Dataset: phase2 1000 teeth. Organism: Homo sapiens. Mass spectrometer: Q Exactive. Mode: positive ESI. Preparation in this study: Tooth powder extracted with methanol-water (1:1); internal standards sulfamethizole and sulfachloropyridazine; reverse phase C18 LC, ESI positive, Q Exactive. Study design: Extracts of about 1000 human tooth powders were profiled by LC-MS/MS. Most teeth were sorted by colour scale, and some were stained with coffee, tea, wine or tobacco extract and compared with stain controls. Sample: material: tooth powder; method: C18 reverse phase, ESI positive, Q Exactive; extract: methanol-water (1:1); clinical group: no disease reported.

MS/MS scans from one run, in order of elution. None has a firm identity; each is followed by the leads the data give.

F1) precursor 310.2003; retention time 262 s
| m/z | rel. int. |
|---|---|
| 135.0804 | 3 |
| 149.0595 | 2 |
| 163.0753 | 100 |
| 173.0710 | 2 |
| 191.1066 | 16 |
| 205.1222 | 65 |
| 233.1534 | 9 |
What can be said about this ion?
Formula candidates: C17H28NO4+ (score 0.78, explains 95%). The first would be C17H27NO4 as [M+H]+. If C17H28NO4+: fragment formulas: 233.1534 C15H21O2+, 205.1222 C13H17O2+, 191.1066 C12H15O2+, 163.0753 C10H11O2+.

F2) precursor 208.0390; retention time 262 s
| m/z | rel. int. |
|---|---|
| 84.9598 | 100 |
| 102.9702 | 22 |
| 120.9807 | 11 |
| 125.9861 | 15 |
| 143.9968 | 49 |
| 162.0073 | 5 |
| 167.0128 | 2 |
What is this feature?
Probably not a sample metabolite as such: calcium adduct ion, CaC7H10N3O2+. (p = 0.80)

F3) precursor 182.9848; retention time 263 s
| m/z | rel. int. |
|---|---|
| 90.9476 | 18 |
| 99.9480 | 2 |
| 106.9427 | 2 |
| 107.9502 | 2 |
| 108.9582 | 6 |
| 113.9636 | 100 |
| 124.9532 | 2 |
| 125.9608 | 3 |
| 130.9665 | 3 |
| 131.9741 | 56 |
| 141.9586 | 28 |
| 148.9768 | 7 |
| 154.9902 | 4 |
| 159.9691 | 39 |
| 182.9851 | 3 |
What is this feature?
Probably not a sample metabolite as such: iron adduct ion, FeC5H7N2O2+. (p = 0.91)

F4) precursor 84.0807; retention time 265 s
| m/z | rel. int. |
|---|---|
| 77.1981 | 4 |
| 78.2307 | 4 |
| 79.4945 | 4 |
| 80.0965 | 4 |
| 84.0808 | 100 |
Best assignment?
Best ion formula, uncertain: C5H10N+. This scan alone may not settle the call.

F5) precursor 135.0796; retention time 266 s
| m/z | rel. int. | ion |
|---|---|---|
| 79.0544 | 3 |  |
| 91.0541 | 10 | C7H7+ (C2H4O lost) |
| 105.0698 | 11 | C8H9+ (CH2O lost) |
| 107.0854 | 100 | C8H11+ (CO lost) |
| 109.0647 | 5 | C7H9O+ (C2H2 lost) |
| 135.0803 | 12 | precursor |
What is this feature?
Ion C9H11O+, likely [M+H]+ of C9H10O; structure open. Class: Benzene and substituted derivatives. (p = 0.88).
Chance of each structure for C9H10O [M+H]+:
  3,4-Dimethylbenzaldehyde, Cc1ccc(C=O)cc1C, p=0.15
  2,4-Dimethylbenzaldehyde, Cc1ccc(C=O)c(C)c1, p=0.07
  3,5-Dimethylbenzaldehyde, Cc1cc(C)cc(C=O)c1, p=0.04
  other, p=0.74

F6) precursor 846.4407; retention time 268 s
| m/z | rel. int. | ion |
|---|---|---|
| 107.0854 | 5 | C8H11+ |
| 119.0854 | 100 | C9H11+ |
| 129.0544 | 3 |  |
| 135.0802 | 29 | C9H11O+ |
| 147.0650 | 3 |  |
| 281.1377 | 5 | C15H21O5+ |
| 415.2112 | 18 | C24H31O6+ |
What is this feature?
Tentatively Dimethyldibenzylidene sorbitol, Cc1ccc(C2OC3COC(c4ccc(C)c(C)c4)OC3C(C(O)CO)O2)cc1C or a related isomer (C24H30O6, [2M+NH4]+). Another ion of the same compound would help confirm this. (p = 0.52)

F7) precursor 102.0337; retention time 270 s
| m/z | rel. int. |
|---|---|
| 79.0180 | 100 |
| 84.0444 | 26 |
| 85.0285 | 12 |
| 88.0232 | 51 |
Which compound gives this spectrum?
No confident match or formula.

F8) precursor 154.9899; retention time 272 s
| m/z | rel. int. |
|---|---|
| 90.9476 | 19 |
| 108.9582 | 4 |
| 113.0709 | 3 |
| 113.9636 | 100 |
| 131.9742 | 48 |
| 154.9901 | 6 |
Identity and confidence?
Likely inorganic or metal-containing ion. (p = 0.80)

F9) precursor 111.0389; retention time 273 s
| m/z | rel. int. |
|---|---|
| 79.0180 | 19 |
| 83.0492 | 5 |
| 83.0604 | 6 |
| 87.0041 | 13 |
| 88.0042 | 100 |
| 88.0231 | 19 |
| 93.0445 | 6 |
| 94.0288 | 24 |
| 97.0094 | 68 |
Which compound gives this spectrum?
Unassigned.

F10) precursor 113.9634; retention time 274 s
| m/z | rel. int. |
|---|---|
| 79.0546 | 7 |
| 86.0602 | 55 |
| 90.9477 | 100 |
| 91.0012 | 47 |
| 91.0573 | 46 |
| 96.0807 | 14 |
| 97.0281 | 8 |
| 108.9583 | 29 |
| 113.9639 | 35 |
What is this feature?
No confident match or formula.

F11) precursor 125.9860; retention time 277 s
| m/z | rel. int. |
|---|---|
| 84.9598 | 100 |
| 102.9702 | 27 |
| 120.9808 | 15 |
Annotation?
Probably not a sample metabolite as such: calcium adduct ion, CaC3H4NO2+. (p = 0.65)

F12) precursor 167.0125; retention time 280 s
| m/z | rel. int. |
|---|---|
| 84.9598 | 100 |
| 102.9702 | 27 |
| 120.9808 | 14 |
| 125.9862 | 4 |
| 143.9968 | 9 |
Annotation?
Likely inorganic or metal-containing ion. (p = 0.80)

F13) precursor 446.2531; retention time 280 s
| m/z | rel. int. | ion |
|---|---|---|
| 83.0492 | 2 |  |
| 85.0284 | 2 |  |
| 91.0541 | 2 |  |
| 107.0854 | 10 | C8H11+ |
| 111.0438 | 3 |  |
| 119.0855 | 100 | C9H11+ |
| 129.0546 | 4 | C6H9O3+ |
| 133.0648 | 12 | C9H9O+ |
| 133.1011 | 30 | C10H13+ |
| 135.0804 | 38 | C9H11O+ |
| 147.0654 | 4 |  |
| 149.0959 | 6 | C10H13O+ |
| 281.1372 | 5 | C15H21O5+ |
| 415.2109 | 4 |  |
Best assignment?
Ion C25H36NO6+, likely [M+NH4]+ of C25H32O6; structure open. (p = 0.89).
Chance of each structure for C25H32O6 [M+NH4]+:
  Cc1ccc(C2OC(C(O)CO)C3OC(c4ccc(C)c(C)c4)OC(C)C3O2)cc1C, p=0.13
  Cc1ccc(C2OC3COC(c4ccc(C(C)C)cc4)OC3C(C(O)CO)O2)cc1C, p=0.09
  Cc1ccc(C2OCC3OC(c4ccc(C(C)C)cc4)OC(C(O)CO)C3O2)cc1C, p=0.05
  other, p=0.73

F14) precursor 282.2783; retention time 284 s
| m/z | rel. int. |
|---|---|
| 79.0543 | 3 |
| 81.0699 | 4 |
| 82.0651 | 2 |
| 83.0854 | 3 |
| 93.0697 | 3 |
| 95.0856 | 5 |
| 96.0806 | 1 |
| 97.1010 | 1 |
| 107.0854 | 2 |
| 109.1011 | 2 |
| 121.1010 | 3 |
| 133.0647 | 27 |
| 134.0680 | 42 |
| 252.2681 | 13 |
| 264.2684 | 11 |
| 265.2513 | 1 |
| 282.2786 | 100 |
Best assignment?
Best ion formula, uncertain: C18H36NO+.

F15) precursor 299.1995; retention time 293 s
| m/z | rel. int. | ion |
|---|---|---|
| 81.0700 | 2 |  |
| 197.0958 | 11 | C14H13O+ |
| 215.1067 | 100 | C14H15O2+ (C6H12 lost) |
| 257.1532 | 46 | C17H21O2+ (C3H6 lost) |
| 282.2789 | 71 |  |
| 299.2014 | 2 | precursor |
Annotation?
Best ion formula, uncertain: C20H27O2+. (p = 0.51)

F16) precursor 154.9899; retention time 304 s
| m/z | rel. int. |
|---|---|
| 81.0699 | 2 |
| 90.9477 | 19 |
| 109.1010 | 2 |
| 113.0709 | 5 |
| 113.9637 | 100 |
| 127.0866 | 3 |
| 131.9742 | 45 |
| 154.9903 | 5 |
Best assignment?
Likely inorganic or metal-containing ion. (p = 0.80)
